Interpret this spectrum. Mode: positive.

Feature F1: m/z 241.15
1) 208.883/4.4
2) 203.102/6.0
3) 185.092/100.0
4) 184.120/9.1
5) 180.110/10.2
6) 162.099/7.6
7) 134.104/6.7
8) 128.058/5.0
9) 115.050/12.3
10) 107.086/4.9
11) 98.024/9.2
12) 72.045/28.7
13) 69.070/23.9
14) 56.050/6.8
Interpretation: Low-mass fragments fit 56.050 C3H6N+. No formula scored well. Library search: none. tR 202 s.

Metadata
Organism: Euphorbiaceae
Acquired on: Q-Exactive Plus
Preparation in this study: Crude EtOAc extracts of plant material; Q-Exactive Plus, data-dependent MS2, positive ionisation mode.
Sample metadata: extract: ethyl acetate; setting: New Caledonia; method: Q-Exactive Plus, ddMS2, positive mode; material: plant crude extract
Study: New Caledonian Euphorbiaceae part1
Keywords: euphorbiaceae, new-caledonia
Repository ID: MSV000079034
